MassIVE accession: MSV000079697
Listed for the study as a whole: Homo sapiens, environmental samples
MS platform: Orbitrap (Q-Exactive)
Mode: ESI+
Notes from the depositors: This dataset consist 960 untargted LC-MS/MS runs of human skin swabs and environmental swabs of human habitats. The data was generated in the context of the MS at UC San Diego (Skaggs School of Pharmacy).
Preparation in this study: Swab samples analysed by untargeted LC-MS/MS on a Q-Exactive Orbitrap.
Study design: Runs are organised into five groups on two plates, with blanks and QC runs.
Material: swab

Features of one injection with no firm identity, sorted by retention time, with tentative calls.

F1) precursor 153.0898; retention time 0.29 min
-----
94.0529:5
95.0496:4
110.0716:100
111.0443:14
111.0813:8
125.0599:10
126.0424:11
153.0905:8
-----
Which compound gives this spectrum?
Losses from the precursor: C2H4 to 125.0599, C3H6 to 111.0443. Peaks explained: 125.0599 C7H9O2+, 111.0813 C7H11O+, 111.0443 C6H7O2+, 95.0496 C6H7O+. Ion C9H13O2+, likely [M+H]+ of C9H12O2; structure open.

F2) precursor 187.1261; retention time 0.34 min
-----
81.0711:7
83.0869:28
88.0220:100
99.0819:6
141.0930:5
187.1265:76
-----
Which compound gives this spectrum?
[M+H]+ of C9H18N2S; best candidate, uncertain: 3-cyclohexyl-1,1-dimethylthiourea, CN(C)C(=S)NC1CCCCC1. Estimated probability 0.65.
Candidates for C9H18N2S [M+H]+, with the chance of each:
  3-cyclohexyl-1,1-dimethylthiourea, CN(C)C(=S)NC1CCCCC1 0.65
  none of these 0.35

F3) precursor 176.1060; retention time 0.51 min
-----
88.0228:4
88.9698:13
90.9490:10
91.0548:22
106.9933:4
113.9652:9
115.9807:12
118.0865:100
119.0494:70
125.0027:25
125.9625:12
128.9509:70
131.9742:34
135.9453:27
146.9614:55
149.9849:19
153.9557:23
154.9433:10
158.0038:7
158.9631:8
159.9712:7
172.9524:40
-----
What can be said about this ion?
Ion formula probably C11H14NO+. This scan alone may not settle the call. Much of the strong signal is not assigned to this ion.

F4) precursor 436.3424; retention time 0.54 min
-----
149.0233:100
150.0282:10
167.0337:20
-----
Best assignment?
Fragment formulas: 167.0337 C8H7O4+, 149.0233 C8H5O3+. Ion C26H46NO4+, likely [M+NH4]+ of C26H42O4; structure open. Class: Benzene and substituted derivatives. Estimated probability 0.84.
Candidates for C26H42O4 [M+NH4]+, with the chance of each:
  Dinonyl phthalate, CCCCCCCCCOC(=O)c1ccccc1C(=O)OCCCCCCCCC 0.10
  dinonan-2-yl benzene-1,3-dicarboxylate, CCCCCCCC(C)OC(=O)c1cccc(C(=O)OC(C)CCCCCCC)c1 0.03
  Di(2,6-dimethyl-4-heptyl) phthalate, CC(C)CC(CC(C)C)OC(=O)c1ccccc1C(=O)OC(CC(C)C)CC(C)C 0.03
  none of these 0.84

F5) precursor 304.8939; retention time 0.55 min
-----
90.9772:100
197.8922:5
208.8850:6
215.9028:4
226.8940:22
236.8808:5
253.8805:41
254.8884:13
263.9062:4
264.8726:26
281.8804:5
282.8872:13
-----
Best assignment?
Likely inorganic or metal-containing ion. Estimated probability 0.80.

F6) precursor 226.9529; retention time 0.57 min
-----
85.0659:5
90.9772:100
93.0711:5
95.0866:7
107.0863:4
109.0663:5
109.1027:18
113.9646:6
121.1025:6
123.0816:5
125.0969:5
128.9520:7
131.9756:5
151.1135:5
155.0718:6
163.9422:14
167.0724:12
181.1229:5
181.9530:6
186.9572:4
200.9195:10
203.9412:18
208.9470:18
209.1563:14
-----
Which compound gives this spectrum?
Likely inorganic or metal-containing ion. Estimated probability 0.80.

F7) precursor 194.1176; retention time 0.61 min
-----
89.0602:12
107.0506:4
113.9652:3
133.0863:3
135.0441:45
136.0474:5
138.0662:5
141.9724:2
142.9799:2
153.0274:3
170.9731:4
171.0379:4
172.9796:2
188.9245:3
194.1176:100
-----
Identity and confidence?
Losses from the precursor: C3H9N to 135.0441. Ion formula C11H16NO2+; adduct and structure open. This scan alone may not settle the call. Estimated probability 0.95.

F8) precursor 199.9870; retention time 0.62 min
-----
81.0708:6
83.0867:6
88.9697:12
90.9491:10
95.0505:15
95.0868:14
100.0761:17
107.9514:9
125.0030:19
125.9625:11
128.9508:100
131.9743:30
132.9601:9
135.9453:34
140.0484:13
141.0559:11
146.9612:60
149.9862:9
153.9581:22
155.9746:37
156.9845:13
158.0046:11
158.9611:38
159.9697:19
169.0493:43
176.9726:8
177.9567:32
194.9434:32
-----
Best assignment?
Likely inorganic or metal-containing ion. Estimated probability 0.80.
